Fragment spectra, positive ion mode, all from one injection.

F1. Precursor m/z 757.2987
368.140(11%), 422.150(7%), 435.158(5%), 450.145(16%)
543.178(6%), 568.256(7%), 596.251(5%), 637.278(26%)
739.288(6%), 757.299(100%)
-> Neutral losses: H2O to 739.288. Tentative formulas, best first: C29H49N4O19+ 0.21; C41H45N2O12+ 0.08. tR 321 s.

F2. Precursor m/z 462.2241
109.065(13%) = C7H9O+, 127.076(8%) = C7H11O2+, 137.060(44%) = C8H9O2+, 162.055(47%) = C9H8NO2+
273.124(22%) = C15H17N2O3+, 308.161(100%) = C15H22N3O4+, 309.165(10%), 444.214(72%) = C23H30N3O6+ (loss of H2O)
445.217(9%), 462.224(79%) = C23H32N3O7+ precursor
-> Ion formula probably C23H32N3O7+. Estimated probability 0.54. tR 299 s.

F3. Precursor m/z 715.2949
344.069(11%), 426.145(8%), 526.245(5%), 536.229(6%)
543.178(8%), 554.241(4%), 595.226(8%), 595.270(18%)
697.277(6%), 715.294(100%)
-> Not annotated. tR 286 s.

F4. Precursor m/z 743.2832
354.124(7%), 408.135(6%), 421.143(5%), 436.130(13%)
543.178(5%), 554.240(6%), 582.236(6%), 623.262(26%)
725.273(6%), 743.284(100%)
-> Neutral losses: H2O to 725.273. Tentative formulas, best first: C28H47N4O19+ 0.12. tR 301 s.

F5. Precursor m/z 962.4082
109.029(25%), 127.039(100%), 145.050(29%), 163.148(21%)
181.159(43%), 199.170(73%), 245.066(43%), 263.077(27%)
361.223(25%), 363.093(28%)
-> Low-mass fragments fit 163.148 C12H19+, 127.039 C6H7O3+, 109.029 C6H5O2+. tR 305 s.

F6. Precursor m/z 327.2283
123.042(3%), 123.081(6%) = C8H11O+, 130.050(32%) = C5H8NO3+, 137.058(3%)
139.076(2%), 173.092(100%) = C7H13N2O3+, 174.096(2%), 197.079(4%)
309.218(8%) = C17H29N2O3+ (loss of H2O), 327.229(17%) = C17H31N2O4+ precursor
-> Ion formula probably C17H31N2O4+. Estimated probability 0.69. tR 331 s.

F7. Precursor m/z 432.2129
113.060(4%) = C6H9O2+, 162.055(14%) = C9H8NO2+, 178.050(8%) = C9H8NO3+, 253.155(4%)
275.139(100%) = C15H19N2O3+, 276.143(9%), 292.166(18%) = C15H22N3O3+, 414.203(26%) = C22H28N3O5+ (loss of H2O)
415.207(4%), 432.214(46%) = C22H30N3O6+ precursor
-> Likely formula C22H29N3O6 ([M+H]+, ion C22H30N3O6+). Estimated probability 0.87. tR 286 s.

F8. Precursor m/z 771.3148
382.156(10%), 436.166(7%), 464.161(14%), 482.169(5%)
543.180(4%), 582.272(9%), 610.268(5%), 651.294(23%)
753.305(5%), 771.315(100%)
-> Neutral losses: H2O to 753.305. tR 343 s.

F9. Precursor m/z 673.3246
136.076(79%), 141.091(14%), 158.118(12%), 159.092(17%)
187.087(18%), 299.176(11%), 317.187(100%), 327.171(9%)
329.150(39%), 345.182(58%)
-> Low-mass fragments fit 159.092 C10H11N2+, 158.118 C8H16NO2+, 141.091 C8H13O2+, 136.076 C8H10NO+. Possible markers: 159.092 (tryptophan immonium), 136.076 (tyrosine immonium). Tentative formulas, best first: C25H49N6O15+ 0.24. tR 290 s.

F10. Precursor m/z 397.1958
156.027(70%) = C4H7NNaO4+, 157.030(2%), 209.079(2%), 243.059(2%)
264.157(7%) = C13H23NNaO3+, 282.168(9%) = C13H25NNaO4+, 307.199(2%), 349.174(3%) = C16H26N2NaO5+ (loss of CH4O2)
379.184(11%) = C17H28N2NaO6+ (loss of H2O), 397.195(100%) = C17H30N2NaO7+ precursor
-> Likely formula C17H30N2O7 ([M+Na]+, ion C17H30N2NaO7+). Class: Carboxylic acids and derivatives. This ion alone may not settle the call. Estimated probability 0.88. tR 300 s.

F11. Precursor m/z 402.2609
159.077(23%) = C6H11N2O3+, 177.087(100%) = C6H13N2O4+, 178.091(4%), 187.072(17%) = C7H11N2O4+
226.181(17%) = C13H24NO2+, 230.114(62%) = C9H16N3O4+, 338.244(4%), 366.239(5%) = C19H32N3O4+ (loss of 2 H2O)
384.250(31%) = C19H34N3O5+ (loss of H2O), 385.254(5%)
-> Ion formula probably C19H36N3O6+. This ion alone may not settle the call. Estimated probability 0.51. tR 318 s.

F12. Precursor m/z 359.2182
102.055(12%) = C4H8NO2+, 130.050(29%) = C5H8NO3+, 148.061(100%) = C5H10NO4+, 149.064(3%)
184.170(14%) = C11H22NO+, 212.165(29%) = C12H22NO2+, 219.098(4%), 319.092(6%)
-> Likely formula C17H30N2O6 ([M+H]+, ion C17H31N2O6+). Class: Carboxylic acids and derivatives. Estimated probability 0.74. tR 295 s.
Structure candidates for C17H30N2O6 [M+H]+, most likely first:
  CC(C)CC(C)C(=O)NC(C(=O)NC(CCC(=O)O)C(=O)O)C(C)C, p=7%
  CCCCCCCCCC(=O)NCC(=O)NC(CCC(=O)O)C(=O)O (in silico), p=4%
  other, p=89%

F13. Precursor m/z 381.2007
101.060(5%) = C5H9O2+, 111.081(3%) = C7H11O+, 113.060(4%) = C6H9O2+, 121.028(3%) = C7H5O2+
123.081(6%) = C8H11O+, 152.032(24%) = C5H7NNaO3+, 170.043(42%) = C5H9NNaO4+, 252.157(18%) = C12H23NNaO3+
363.190(7%) = C17H28N2NaO5+ (loss of H2O), 381.201(100%) = C17H30N2NaO6+ precursor
-> Ion formula probably C17H30N2NaO6+. This ion alone may not settle the call. Estimated probability 0.76. tR 296 s.

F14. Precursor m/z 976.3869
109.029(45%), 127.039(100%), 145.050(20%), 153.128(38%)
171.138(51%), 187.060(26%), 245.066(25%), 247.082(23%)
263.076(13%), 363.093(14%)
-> Low-mass fragments fit 171.138 C10H19O2+, 153.128 C10H17O+, 127.039 C6H7O3+, 109.029 C6H5O2+. tR 291 s.

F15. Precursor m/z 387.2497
102.055(13%) = C4H8NO2+, 105.070(85%) = C8H9+, 106.073(5%), 121.065(7%) = C8H9O+
123.081(5%) = C8H11O+, 130.050(35%) = C5H8NO3+, 147.077(5%) = C5H11N2O3+, 148.061(100%) = C5H10NO4+
212.201(11%) = C13H26NO+, 240.196(19%) = C14H26NO2+
-> Ion formula probably C19H35N2O6+. Estimated probability 0.57. tR 360 s.

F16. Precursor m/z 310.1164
190.095(1%) = C8H13N3NaO+, 193.101(1%), 200.032(1%) = C9H7NNaO3+, 280.106(14%) = C14H15N3NaO2+ (loss of CH2O)
281.109(1%), 310.117(100%) = C15H17N3NaO3+ precursor
-> Ion formula probably C15H17N3NaO3+. Estimated probability 0.78. tR 283 s.

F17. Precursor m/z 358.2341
101.071(10%) = C4H9N2O+, 102.055(6%) = C4H8NO2+, 130.050(73%) = C5H8NO3+, 147.077(100%) = C5H11N2O3+
155.143(6%) = C10H19O+, 170.045(4%), 184.170(8%) = C11H22NO+, 187.072(7%) = C7H11N2O4+
204.098(5%) = C7H14N3O4+, 212.165(17%) = C12H22NO2+
-> Likely formula C17H31N3O5 ([M+H]+, ion C17H32N3O5+). Class: Carboxylic acids and derivatives. Estimated probability 0.82. tR 299 s.
Structure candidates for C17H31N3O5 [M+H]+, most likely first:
  CCCCCCCCCC(=O)NCC(=O)NC(CCC(N)=O)C(=O)O (in silico), p=11%
  CCCCCCC(=O)NC(C(=O)NC(CCC(N)=O)C(=O)O)C(C)C (in silico), p=3%
  CCCCCCCCC(=O)NC(C)C(=O)NC(CCC(N)=O)C(=O)O (in silico), p=3%
  other, p=83%

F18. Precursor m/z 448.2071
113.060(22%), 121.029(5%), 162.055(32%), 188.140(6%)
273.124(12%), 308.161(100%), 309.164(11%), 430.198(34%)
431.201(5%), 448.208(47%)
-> Neutral losses: H2O to 430.198. Tentative formulas, best first: C22H30N3O7+ 0.86. The first would be C22H29N3O7 as [M+H]+. Assuming C22H30N3O7+: main product ions: 430.198 C22H28N3O6+, 308.161 C15H22N3O4+, 273.124 C15H17N2O3+, 188.140 C8H18N3O2+, 162.055 C9H8NO2+, 121.029 C7H5O2+, 113.060 C6H9O2+. tR 283 s.

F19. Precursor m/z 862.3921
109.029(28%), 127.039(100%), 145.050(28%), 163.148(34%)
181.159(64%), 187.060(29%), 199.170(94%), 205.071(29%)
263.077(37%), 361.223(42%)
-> Low-mass fragments fit 163.148 C12H19+, 127.039 C6H7O3+, 109.029 C6H5O2+. tR 288 s.

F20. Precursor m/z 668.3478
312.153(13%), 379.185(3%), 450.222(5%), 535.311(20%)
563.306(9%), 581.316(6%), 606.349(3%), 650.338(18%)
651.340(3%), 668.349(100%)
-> Neutral losses: H2O to 650.338. tR 324 s.

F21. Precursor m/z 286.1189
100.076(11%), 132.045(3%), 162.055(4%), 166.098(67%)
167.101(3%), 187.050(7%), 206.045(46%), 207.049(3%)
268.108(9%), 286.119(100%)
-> Neutral losses: H2O to 268.108. Low-mass fragments fit 100.076 C5H10NO+. tR 306 s.

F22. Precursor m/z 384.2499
102.055(5%) = C4H8NO2+, 123.042(6%), 159.077(8%) = C6H11N2O3+, 169.061(4%) = C7H9N2O3+
187.072(46%) = C7H11N2O4+, 230.114(100%) = C9H16N3O4+, 231.117(4%), 338.245(6%) = C18H32N3O3+ (loss of CH2O2)
366.240(7%) = C19H32N3O4+ (loss of H2O), 384.250(27%) = C19H34N3O5+ precursor
-> Ion formula probably C19H34N3O5+. Class: Carboxylic acids and derivatives. Estimated probability 0.83. tR 319 s.

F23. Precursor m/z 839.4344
141.091(20%) = C8H13O2+, 283.145(38%) = C17H19N2O2+, 299.176(36%) = C18H23N2O2+, 311.140(60%) = C18H19N2O3+
317.186(23%) = C18H25N2O3+, 327.171(98%) = C19H23N2O3+, 345.181(31%), 490.235(100%) = C28H32N3O5+
508.246(24%), 637.301(45%)
-> Ion formula probably C46H59N6O9+. Estimated probability 0.81. tR 352 s.

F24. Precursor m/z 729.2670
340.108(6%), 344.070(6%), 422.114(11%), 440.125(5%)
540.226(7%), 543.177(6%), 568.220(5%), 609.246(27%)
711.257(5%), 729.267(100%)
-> Neutral losses: H2O to 711.257. Tentative formulas, best first: C27H45N4O19+ 0.52; C39H41N2O12+ 0.09. The first would be C27H44N4O19 as [M+H]+. Assuming C27H45N4O19+: fragments: 711.257 C27H43N4O18+, 609.246 C20H41N4O17+, 568.220 C18H38N3O17+, 440.125 C12H26NO16+, 422.114 C12H24NO15+, 340.108 C21H14N3O2+. tR 288 s.

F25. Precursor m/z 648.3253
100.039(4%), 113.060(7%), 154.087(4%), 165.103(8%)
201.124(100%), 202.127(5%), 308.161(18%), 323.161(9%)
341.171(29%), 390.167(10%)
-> Low-mass fragments fit 165.103 C9H13N2O+, 113.060 C6H9O2+. tR 284 s.

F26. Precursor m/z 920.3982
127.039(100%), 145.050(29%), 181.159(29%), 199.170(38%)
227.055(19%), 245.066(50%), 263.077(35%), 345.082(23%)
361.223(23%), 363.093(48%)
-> Low-mass fragments fit 127.039 C6H7O3+. tR 295 s.

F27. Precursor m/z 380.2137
113.060(4%) = C6H9O2+, 123.053(10%) = C4H8N2NaO+, 123.081(4%) = C8H11O+, 151.048(9%) = C5H8N2NaO2+
152.032(11%) = C5H7NNaO3+, 169.059(20%) = C5H10N2NaO3+, 252.157(13%) = C12H23NNaO3+, 335.195(28%) = C16H28N2NaO4+ (loss of CH3NO)
363.190(31%) = C17H28N2NaO5+ (loss of NH3), 380.216(100%) = C17H31N3NaO5+ precursor
-> Ion formula probably C17H31N3NaO5+. This ion alone may not settle the call. Estimated probability 0.69. tR 300 s.

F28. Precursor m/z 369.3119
102.092(13%) = C5H12NO+, 109.101(14%) = C8H13+, 121.101(18%) = C9H13+, 123.081(14%) = C8H11O+
126.092(69%) = C7H12NO+, 143.118(13%) = C7H15N2O+, 161.129(100%) = C7H17N2O2+, 209.079(21%)
209.190(28%) = C14H25O+, 369.312(19%) = C21H41N2O3+ precursor
-> Ion formula probably C21H41N2O3+. A better scan would help confirm this. Estimated probability 0.84. tR 452 s.

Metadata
Organism or sample type: Streptomyces sp.
MS platform: Q Exactive
Preparation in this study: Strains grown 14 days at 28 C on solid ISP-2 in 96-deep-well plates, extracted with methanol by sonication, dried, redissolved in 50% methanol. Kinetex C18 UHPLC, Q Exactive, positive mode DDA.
Material: culture extract
Extract: methanol
Method: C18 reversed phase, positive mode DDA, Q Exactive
Time: 14 days
Medium: ISP-2 agar
Dataset: 100 actinobacteria strains in ISP-2 media
